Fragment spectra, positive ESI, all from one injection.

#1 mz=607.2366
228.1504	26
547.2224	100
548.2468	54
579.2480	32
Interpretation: Ion formula probably C28H40NaO13+. This scan alone may not settle the call. Elutes at 1182 s.
Assigned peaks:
- 547.2224 C28H35O11+ (H5NaO2 lost)

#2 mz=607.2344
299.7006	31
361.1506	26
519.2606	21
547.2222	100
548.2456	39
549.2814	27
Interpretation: Ion formula probably C28H40NaO13+. This scan alone may not settle the call. Elutes at 1183 s.
Assigned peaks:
- 547.2222 C28H35O11+ (H5NaO2 lost)

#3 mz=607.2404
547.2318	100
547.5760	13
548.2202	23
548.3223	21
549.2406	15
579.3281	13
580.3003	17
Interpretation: Ion formula probably C28H40NaO13+. This scan alone may not settle the call. Elutes at 1184 s.

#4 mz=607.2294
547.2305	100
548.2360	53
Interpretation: Ion formula probably C28H40NaO13+. This scan alone may not settle the call. Elutes at 1185 s.

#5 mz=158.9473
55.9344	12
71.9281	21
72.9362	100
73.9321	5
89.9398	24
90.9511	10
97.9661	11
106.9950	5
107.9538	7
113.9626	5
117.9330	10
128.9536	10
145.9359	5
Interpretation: Reads as inorganic or metal-containing ion. Elutes at 1665 s.

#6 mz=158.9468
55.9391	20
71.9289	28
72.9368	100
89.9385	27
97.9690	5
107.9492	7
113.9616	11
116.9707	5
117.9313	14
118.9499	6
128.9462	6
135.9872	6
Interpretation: Reads as inorganic or metal-containing ion. Elutes at 1665 s.

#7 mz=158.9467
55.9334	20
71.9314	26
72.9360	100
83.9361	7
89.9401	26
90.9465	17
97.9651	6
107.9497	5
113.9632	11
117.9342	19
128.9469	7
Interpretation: Reads as inorganic or metal-containing ion. Elutes at 1667 s.

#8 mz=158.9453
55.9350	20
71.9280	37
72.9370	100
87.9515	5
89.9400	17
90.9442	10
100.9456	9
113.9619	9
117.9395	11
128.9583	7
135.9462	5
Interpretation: Reads as inorganic or metal-containing ion. Elutes at 1667 s.

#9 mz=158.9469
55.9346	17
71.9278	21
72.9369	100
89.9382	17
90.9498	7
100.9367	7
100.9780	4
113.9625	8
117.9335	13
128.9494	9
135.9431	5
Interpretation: Reads as inorganic or metal-containing ion. Elutes at 1668 s.

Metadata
Organism: Eremophila exilifolia
Acquired on: micrOTOF-Q II
Setting: eremean
Phylogenetic clade: h
Material: leaf extract
Dataset: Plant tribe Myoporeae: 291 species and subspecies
